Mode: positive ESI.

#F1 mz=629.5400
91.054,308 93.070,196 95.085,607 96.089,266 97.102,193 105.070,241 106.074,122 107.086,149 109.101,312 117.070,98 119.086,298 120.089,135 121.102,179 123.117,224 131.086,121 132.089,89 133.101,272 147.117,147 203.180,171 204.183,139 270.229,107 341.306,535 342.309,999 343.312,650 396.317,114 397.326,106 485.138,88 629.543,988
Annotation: By mass alone: 133.101 C10H13+, 131.086 C10H11+, 123.117 C9H15+, 121.102 C9H13+, 119.086 C9H11+, 117.070 C9H9+, 109.101 C8H13+, 107.086 C8H11+, 105.070 C8H9+, 97.102 C7H13+, 95.085 C7H11+, 93.070 C7H9+, 91.054 C7H7+. Commonly read as 91.054 (benzyl or tropylium), though other structures fit. Formula: undetermined. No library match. Eluted at 16.9 min.

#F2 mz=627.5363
91.054,185(C7H7+) 93.070,109(C7H9+) 95.086,286(C7H11+) 97.101,93(C7H13+) 105.070,155(C8H9+) 107.086,71(C8H11+) 109.101,174(C8H13+) 111.117,57(C8H15+) 117.070,79(C9H9+) 119.086,225(C9H11+) 121.102,89(C9H13+) 123.117,91(C9H15+) 131.086,89(C10H11+) 133.102,167(C10H13+) 135.117,42(C10H15+) 137.133,45(C10H17+) 145.102,56(C11H13+) 147.117,91(C11H15+) 157.102,51(C12H13+) 161.133,49(C12H17+) 171.117,51(C13H15+) 175.149,46(C13H19+) 203.180,204(C15H23+) 267.269,53(C18H35O+) 269.227,52(C20H29+) 341.306,999(C21H41O3+) 395.317,117(C24H43O4+) 627.537,387(precursor)
Annotation: Ion formula probably C41H71O4+. Eluted at 16.8 min.

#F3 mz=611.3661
443.179,127(C28H28O3P+) 499.241,999(C32H36O3P+) 555.304,228(C36H44O3P+ (C4H8 lost))
Annotation: Ion formula probably C40H52O3P+. Estimated probability 0.66. Eluted at 16.4 min.
Candidates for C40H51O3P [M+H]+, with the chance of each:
- CC(C)(C)c1ccc(OP(Oc2ccc(-c3ccccc3)cc2)Oc2ccc(C(C)(C)C)cc2C(C)(C)C)c(C(C)(C)C)c1 (in silico) 0.10
- other 0.90

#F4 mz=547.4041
102.985,270(C3H3O2S+) 120.996,999(C3H5O3S+) 193.017,123(C6H9O5S+)
Annotation: Ion formula probably C30H59O6S+. Estimated probability 0.88. Eluted at 16.8 min.

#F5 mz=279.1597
149.024,999(C8H5O3+) 214.881,21 279.157,86(precursor)
Annotation: Likely formula C16H22O4 ([M+H]+, ion C16H23O4+). Class: Benzene and substituted derivatives. Estimated probability 0.84. Eluted at 16.2 min.
Candidates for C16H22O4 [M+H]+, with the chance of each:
- Diisobutyl phthalate, CC(C)COC(=O)c1ccccc1C(=O)OCC(C)C 0.30
- Dibutyl phthalate, CCCCOC(=O)c1ccccc1C(=O)OCCCC 0.06
- Octyl hydrogen phthalate, CCCCCCCCOC(=O)c1ccccc1C(=O)O 0.06
- other 0.58

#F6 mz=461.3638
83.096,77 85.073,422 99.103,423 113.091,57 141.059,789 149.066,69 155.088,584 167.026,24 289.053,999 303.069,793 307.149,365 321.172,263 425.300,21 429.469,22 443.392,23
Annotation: The ion is C29H49O4+. A better scan would help confirm this. Some main peaks are unassigned, so the spectrum may be mixed. Eluted at 16.2 min.

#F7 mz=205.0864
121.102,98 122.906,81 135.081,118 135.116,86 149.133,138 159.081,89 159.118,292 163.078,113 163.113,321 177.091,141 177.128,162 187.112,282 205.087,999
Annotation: Ion formula probably C12H13O3+. A better scan would help confirm this. Eluted at 16.0 min.

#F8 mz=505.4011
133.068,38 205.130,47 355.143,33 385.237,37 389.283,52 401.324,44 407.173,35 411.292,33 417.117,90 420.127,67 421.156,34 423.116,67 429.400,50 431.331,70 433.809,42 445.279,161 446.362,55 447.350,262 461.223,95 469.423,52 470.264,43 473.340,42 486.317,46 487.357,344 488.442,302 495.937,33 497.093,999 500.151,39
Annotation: Ion formula probably C30H53N2O4+. A better scan would help confirm this. Some main peaks are unassigned, so the spectrum may be mixed. Eluted at 16.7 min.

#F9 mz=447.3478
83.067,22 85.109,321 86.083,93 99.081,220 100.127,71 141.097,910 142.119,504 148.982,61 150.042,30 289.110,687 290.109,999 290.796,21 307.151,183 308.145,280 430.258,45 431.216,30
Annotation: Ion formula probably C28H47O4+. Some main peaks are unassigned, so the spectrum may be mixed. Eluted at 16.9 min.

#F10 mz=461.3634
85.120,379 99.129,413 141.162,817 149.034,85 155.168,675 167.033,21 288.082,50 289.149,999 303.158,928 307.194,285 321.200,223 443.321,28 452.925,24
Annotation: The ion is C29H49O4+. A better scan would help confirm this. Some main peaks are unassigned, so the spectrum may be mixed. Eluted at 16.5 min.

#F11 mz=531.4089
111.110,102 125.153,32 273.189,456(C15H29O2S+) 291.216,318(C19H31S+) 345.212,999(C18H33O4S+) 345.919,28 471.294,25 513.373,619
Annotation: Ion formula probably C30H59O5S+. A better scan would help confirm this. Estimated probability 0.79. Eluted at 16.7 min.

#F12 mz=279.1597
149.024,999(C8H5O3+) 279.158,86(precursor)
Annotation: Tentatively Dibutyl phthalate, CCCCOC(=O)c1ccccc1C(=O)OCCCC or a related isomer (C16H22O4, [M+H]+). Class: Benzene and substituted derivatives. Estimated probability 0.52. Eluted at 16.7 min.
Candidates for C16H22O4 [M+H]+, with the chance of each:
- Dibutyl phthalate, CCCCOC(=O)c1ccccc1C(=O)OCCCC 0.52
- Octyl hydrogen phthalate, CCCCCCCCOC(=O)c1ccccc1C(=O)O 0.05
- Diisobutyl phthalate, CC(C)COC(=O)c1ccccc1C(=O)OCC(C)C 0.04
- other 0.39

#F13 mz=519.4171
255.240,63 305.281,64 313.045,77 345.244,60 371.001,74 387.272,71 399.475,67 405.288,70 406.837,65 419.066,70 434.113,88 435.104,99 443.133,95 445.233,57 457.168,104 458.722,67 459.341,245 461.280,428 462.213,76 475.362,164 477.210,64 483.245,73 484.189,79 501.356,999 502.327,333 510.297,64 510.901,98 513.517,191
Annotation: Ion formula probably C31H55N2O4+. A better scan would help confirm this. Eluted at 16.2 min.

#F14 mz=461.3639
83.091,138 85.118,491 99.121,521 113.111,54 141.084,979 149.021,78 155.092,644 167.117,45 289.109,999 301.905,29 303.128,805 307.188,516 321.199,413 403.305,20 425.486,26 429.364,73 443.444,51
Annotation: The ion is C29H49O4+. A better scan would help confirm this. Some main peaks are unassigned, so the spectrum may be mixed. Eluted at 16.0 min.

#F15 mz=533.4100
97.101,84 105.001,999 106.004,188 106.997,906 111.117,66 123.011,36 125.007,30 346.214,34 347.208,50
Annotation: By mass alone: 111.117 C8H15+, 97.101 C7H13+. Formula: undetermined. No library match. Eluted at 16.4 min.

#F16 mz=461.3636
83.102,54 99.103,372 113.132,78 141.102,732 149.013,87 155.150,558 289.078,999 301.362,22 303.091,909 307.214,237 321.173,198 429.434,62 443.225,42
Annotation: The ion is C29H49O4+. A better scan would help confirm this. Some main peaks are unassigned, so the spectrum may be mixed. Eluted at 16.7 min.

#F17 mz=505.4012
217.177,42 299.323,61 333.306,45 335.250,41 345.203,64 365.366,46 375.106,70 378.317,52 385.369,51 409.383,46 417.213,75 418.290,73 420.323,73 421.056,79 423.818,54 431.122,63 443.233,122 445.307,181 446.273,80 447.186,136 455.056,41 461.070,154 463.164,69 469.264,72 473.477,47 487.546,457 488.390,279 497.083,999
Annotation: Ion formula probably C30H53N2O4+. A better scan would help confirm this. Some main peaks are unassigned, so the spectrum may be mixed. Eluted at 16.3 min.

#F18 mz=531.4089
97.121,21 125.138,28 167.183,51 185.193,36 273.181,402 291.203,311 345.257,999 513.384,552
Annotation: Ion formula probably C30H59O5S+. A better scan would help confirm this. Some main peaks are unassigned, so the spectrum may be mixed. Eluted at 16.5 min.

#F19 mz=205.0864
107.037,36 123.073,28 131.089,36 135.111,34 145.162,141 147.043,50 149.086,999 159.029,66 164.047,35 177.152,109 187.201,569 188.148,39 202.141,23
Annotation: Ion formula probably C12H13O3+. A better scan would help confirm this. Some main peaks are unassigned, so the spectrum may be mixed. Eluted at 16.1 min.

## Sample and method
Organism or sample type: Homo sapiens
MS platform: LTQ Velos ETD
This injection: clinical group: reference population, no known metabolic disease; material: cerebrospinal fluid; method: LC-MS/MS lipidomics, positive mode
Dataset: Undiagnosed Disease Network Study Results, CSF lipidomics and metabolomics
